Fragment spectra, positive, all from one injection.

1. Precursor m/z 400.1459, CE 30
61.011 217 C2H5S+
96.081 917 C6H10N+
110.097 277 C7H12N+
120.081 278 C8H10N+
122.097 429 C8H12N+
123.105 243
156.084 731 C8H14NS+
170.100 973 C9H16NS+
171.108 362
238.093 999 C9H20NO2S2+
Identity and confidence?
C15H30NO7S2+; most likely C15H29NO7S2 as [M+H]+. No structure assigned. Confidence 0.79. It comes off at 6.9 min.
Candidates for C15H29NO7S2 [M+H]+, with the chance of each: 0.14 C[S+]([O-])CCCCCCCC(=NO)SC1OC(CO)C(O)C(O)C1O (in silico); 0.86 none of these

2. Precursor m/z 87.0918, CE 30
53.039 112
58.065 26
60.908 21
70.065 999 C4H8N+ (NH3 lost)
87.092 253 C4H11N2+ precursor
Annotation?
Best ion formula, uncertain: C4H11N2+. This spectrum alone may not be enough to confirm it. Confidence 0.77. It comes off at 6.9 min.
Candidates for C4H10N2 [M+H]+, with the chance of each: 0.04 but-3-ene-1,1-diamine, C=CCC(N)N; 0.04 2-methylprop-1-ene-1,1-diamine, CC(C)=C(N)N; 0.03 1-imino-2-methylpropan-2-amine, CC(C)(N)C=N; 0.89 none of these

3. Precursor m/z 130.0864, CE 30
74.097 45 C4H12N+ (C2O2 lost)
84.081 999 C5H10N+ (CH2O2 lost)
130.086 502 C6H12NO2+ precursor
Best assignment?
C6H12NO2+; most likely C6H11NO2 as [M+H]+. No structure assigned. Class: Carboxylic acids and derivatives. Confidence 0.78. It comes off at 7.0 min.

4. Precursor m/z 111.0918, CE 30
56.095 11
70.065 210 C4H8N+ (C2H3N lost)
102.177 12
111.092 999 C6H11N2+ precursor
Best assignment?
Composition C6H11N2+; not identified further. This scan alone may not settle the call. Confidence 0.97. It comes off at 7.0 min.

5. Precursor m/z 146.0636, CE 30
55.055 589 C4H7+ (C2H5NOS lost)
71.058 102
90.000 155 C2H4NOS+ (C4H8 lost)
146.064 999 C6H12NOS+ precursor
Which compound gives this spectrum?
C6H12NOS+; most likely C6H11NOS as [M+H]+. No structure assigned. Confidence 0.87. It comes off at 7.1 min.

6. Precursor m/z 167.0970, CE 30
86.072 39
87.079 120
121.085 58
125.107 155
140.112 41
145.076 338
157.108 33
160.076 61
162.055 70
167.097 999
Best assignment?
Not annotated. It comes off at 7.1 min.

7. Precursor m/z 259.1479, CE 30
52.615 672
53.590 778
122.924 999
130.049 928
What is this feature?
Best ion formula, uncertain: C12H23N2O2S+. Another ion of the same compound would help confirm this. Some main peaks are unassigned, so the spectrum may be mixed. It comes off at 7.1 min.

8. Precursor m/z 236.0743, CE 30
50.698 90
50.808 87
112.361 115
216.695 409
219.048 999 C12H11O2S+ (NH3 lost)
Best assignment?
Likely Diphenylsulfone, O=S(=O)(c1ccccc1)c1ccccc1 (C12H10O2S, [M+NH4]+). Class: Benzene and substituted derivatives. This scan alone may not settle the call. Confidence 0.89. It comes off at 7.1 min.
Candidates for C12H10O2S [M+NH4]+, with the chance of each: 0.89 Diphenylsulfone, O=S(=O)(c1ccccc1)c1ccccc1; 0.11 none of these

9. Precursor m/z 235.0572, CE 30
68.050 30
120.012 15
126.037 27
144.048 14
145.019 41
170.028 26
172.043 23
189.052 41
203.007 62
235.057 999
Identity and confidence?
Neutral losses: CH2O2 to 189.052. It comes off at 7.1 min.

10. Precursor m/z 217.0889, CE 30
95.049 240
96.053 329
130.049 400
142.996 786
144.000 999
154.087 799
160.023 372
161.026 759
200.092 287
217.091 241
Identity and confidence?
Likely magnesium adduct ion: MgC4H16N3O4Na+. Confidence 0.55. It comes off at 7.1 min.

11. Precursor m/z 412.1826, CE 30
55.055 71 C4H7+
63.027 183 C2H7S+
69.034 78 C4H5O+
69.070 317 C5H9+
85.028 179 C4H5O2+
170.100 141 C9H16NS+
188.111 472 C9H18NOS+
216.142 435 C11H22NOS+
250.130 291 C11H24NOS2+
412.182 999 C17H34NO6S2+ precursor
Annotation?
C17H34NO6S2+; most likely C17H33NO6S2 as [M+H]+. No structure assigned. Confidence 0.78. It comes off at 7.1 min.
Candidates for C17H33NO6S2 [M+H]+, with the chance of each: 0.13 CCSCCCCCCCCC(=NO)SC1OC(CO)C(O)C(O)C1O (in silico); 0.87 none of these

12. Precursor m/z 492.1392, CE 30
55.055 38
63.027 101 C2H7S+
69.070 196 C5H9+
94.998 62
170.100 55 C9H16NS+
188.111 270 C9H18NOS+
216.142 181 C11H22NOS+
250.130 420
391.017 30
412.183 999 C17H34NO6S2+ (SO3 lost)
What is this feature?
C17H34NO9S3+; most likely C17H33NO9S3 as [M+H]+. No structure assigned. Class: Organooxygen compounds. Confidence 0.83. It comes off at 7.1 min.

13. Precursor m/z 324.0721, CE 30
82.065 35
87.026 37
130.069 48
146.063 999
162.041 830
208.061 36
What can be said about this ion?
Tentative formulas, best first: C15H18NO3S2+ (score 0.51, explains 95%). The first would be C15H17NO3S2 as [M+H]+. Assuming C15H18NO3S2+: fragment formulas: 162.041 C6H12NS2+, 146.063 C6H12NOS+, 130.069 C6H12NS+. The spectrum may be mixed. It comes off at 7.2 min.

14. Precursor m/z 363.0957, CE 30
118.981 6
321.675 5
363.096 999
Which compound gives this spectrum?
Best ion formula, uncertain: C15H20KN2O6+. Another ion of the same compound would help confirm this. It comes off at 7.2 min.

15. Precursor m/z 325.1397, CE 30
146.061 999 C9H8NO+
147.067 186
148.076 20
162.041 168 C5H8NO5+
163.044 179
Which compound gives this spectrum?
Composition C15H21N2O6+; not identified further. This scan alone may not settle the call. Confidence 0.93. It comes off at 7.2 min.
Candidates for C15H17NO6 [M+NH4]+, with the chance of each: 0.11 beta-glucosyl-8-hydroxyquinoline, OCC1OC(Oc2cccc3cccnc23)C(O)C(O)C1O; 0.89 none of these

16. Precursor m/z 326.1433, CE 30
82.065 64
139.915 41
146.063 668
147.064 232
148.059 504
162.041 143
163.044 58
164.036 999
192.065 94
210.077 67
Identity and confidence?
Composition C15H21N2O6+; not identified further. The selected precursor is its M+1 isotope peak. The spectrum may be mixed. It comes off at 7.2 min.

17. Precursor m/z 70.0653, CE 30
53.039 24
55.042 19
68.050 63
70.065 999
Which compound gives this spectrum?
Composition C4H8N+; not identified further. It comes off at 7.2 min.

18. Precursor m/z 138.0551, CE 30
94.065 45 C6H8N+ (CO2 lost)
110.060 37 C6H8NO+ (CO lost)
138.055 999 C7H8NO2+ precursor
Identity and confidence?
Composition C7H8NO2+; not identified further. This scan alone may not settle the call. Confidence 0.97. It comes off at 7.3 min.

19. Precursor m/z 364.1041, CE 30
184.041 85 C6H11NNaO2S+
185.042 35
202.051 36 C6H13NNaO3S+
203.052 39 C6H12NaO6+
259.066 67
272.075 23 C9H15NNaO7+ (C3H8OS lost)
300.106 506 C11H19NNaO7+ (CH4OS lost)
349.081 16
364.104 999 C12H23NNaO8S+ precursor
What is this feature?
C12H23NNaO8S+; most likely C12H23NO8S as [M+Na]+. No structure assigned. Confidence 0.83. It comes off at 7.4 min.
Candidates for C12H23NO8S [M+Na]+, with the chance of each: 0.15 C[S+]([O-])CCCC(N)C(=O)OC1OC(CO)C(O)C(O)C1O (in silico); 0.85 none of these

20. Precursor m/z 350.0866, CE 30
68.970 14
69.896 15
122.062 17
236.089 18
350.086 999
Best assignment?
Composition C12H17KN5O5+; not identified further. Another ion of the same compound would help confirm this. It comes off at 7.4 min.

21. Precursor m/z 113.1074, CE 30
59.599 27
70.065 439 C4H8N+ (C2H5N lost)
96.081 485 C6H10N+ (NH3 lost)
113.107 999 C6H13N2+ precursor
Identity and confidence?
Composition C6H13N2+; not identified further. Confidence 1.00. It comes off at 7.4 min.
Candidates for C6H12N2 [M+H]+, with the chance of each: 0.03 2,4,5-trimethyl-2,3-dihydro-1H-imidazole, CC1=C(C)NC(C)N1; 0.03 5,6-dimethyl-1,2,3,6-tetrahydropyrazine, CC1=NCCNC1C; 0.03 1,2,3,6,7,8-hexahydro-1,4-diazocine, C1=NCCNCCC1; 0.03 1-[(2R)-pyrrolidin-2-yl]ethanimine, CC(=N)C1CCCN1; 0.88 none of these

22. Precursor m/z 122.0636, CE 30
56.525 72
57.773 75
61.037 73
80.709 72
95.831 73
105.037 999 C4H9OS+ (NH3 lost)
Annotation?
Composition C4H12NOS+; not identified further. This scan alone may not settle the call. Confidence 0.96. It comes off at 7.4 min.

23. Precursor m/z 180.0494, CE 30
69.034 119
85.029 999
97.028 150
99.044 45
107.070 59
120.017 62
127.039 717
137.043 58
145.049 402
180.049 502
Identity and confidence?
By mass alone: 127.039 C6H7O3+, 69.034 C4H5O+. The spectrum may be mixed. It comes off at 7.5 min.

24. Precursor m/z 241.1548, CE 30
128.107 7 C7H14NO+
196.072 6
196.097 9 C10H14NO3+ (C2H7N lost)
241.155 999 C12H21N2O3+ precursor
What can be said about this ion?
Best ion formula, uncertain: C12H21N2O3+. Confidence 0.72. It comes off at 7.5 min.

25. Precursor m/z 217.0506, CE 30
95.049 59 C6H7O+
96.053 59
142.996 132
144.000 184
153.052 151 C6H10NaO3+ (CH4OS lost)
160.022 70
161.026 110 C6H9O3S+ (CH5NaO lost)
171.045 501 C6H12NaO2S+ (CH2O2 lost)
215.154 41
217.051 999 C7H14NaO4S+ precursor
What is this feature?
Best ion formula, uncertain: C7H14NaO4S+. Confidence 0.57. It comes off at 7.5 min.

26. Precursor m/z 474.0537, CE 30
182.062 53 C7H13NNaOS+
198.058 61 C9H12NO2S+
213.900 70
214.033 36
232.044 479
394.097 999 C13H25NNaO7S2+ (SO3 lost)
Which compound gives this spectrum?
Tentatively (Methylsulfinyl)pentyl glucosinolate, C[S+]([O-])CCCCCC(=NOS(=O)(=O)O)SC1OC(CO)C(O)C(O)C1O or a related isomer (C13H25NO10S3, [M+Na]+). Class: Organooxygen compounds. Confidence 0.58. It comes off at 7.5 min.
Candidates for C13H25NO10S3 [M+Na]+, with the chance of each: 0.45 (Methylsulfinyl)pentyl glucosinolate, C[S+]([O-])CCCCCC(=NOS(=O)(=O)O)SC1OC(CO)C(O)C(O)C1O; 0.05 3-Hydroxy-5-(methylthio)pentyl glucosinolate, CSCCC(O)CCC(=NOS(=O)(=O)O)SC1OC(CO)C(O)C(O)C1O; 0.50 none of these

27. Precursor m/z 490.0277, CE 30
220.809 31
248.018 264
410.009 29
410.071 999 C13H25KNO7S2+ (SO3 lost)
Annotation?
Best ion formula, uncertain: C13H25KNO10S3+. Class: Organooxygen compounds. Confidence 0.75. It comes off at 7.5 min.
Candidates for C13H25NO10S3 [M+K]+, with the chance of each: 0.30 (Methylsulfinyl)pentyl glucosinolate, C[S+]([O-])CCCCCC(=NOS(=O)(=O)O)SC1OC(CO)C(O)C(O)C1O; 0.70 none of these

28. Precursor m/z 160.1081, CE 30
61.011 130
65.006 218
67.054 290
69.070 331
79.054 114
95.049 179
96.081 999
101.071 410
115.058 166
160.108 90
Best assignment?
Best ion formula, uncertain: C6H14N3O2+. The spectrum may be mixed. It comes off at 7.5 min.

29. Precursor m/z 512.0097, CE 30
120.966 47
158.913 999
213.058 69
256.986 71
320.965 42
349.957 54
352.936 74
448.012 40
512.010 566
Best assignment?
Likely inorganic or metal-containing ion. Confidence 0.80. It comes off at 7.5 min.

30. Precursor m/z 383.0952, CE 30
185.042 124 C6H10NaO5+
221.042 94 C9H10NaO5+
383.095 999 C15H20NaO10+ precursor
Which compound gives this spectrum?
Likely COc1cc(C(=O)OC2OC(CO)C(O)C(O)C2O)cc(O)c1OC or a close isomer (C15H20O10, [M+Na]+). Confidence 0.88. It comes off at 7.5 min.
Candidates for C15H20O10 [M+Na]+, with the chance of each: 0.11 Benzoic acid + 1O, 2MeO, O-Hex, COc1cc(C(=O)OC2OC(CO)C(O)C(O)C2O)cc(OC)c1O; 0.10 Glucosyringic acid, COc1cc(C(=O)O)cc(OC)c1OC1OC(CO)C(O)C(O)C1O; 0.05 COc1cc(C(=O)OC2OC(CO)C(O)C(O)C2O)cc(O)c1OC; 0.74 none of these

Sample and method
Organism: Arabidopsis thaliana
Mass spectrometer: Thermo Q Exactive HF hybrid Orbitrap
Method: HILIC amide, positive mode
Material: plant tissue
Dataset: Arabidopsis Nit1 knockout metabolomics
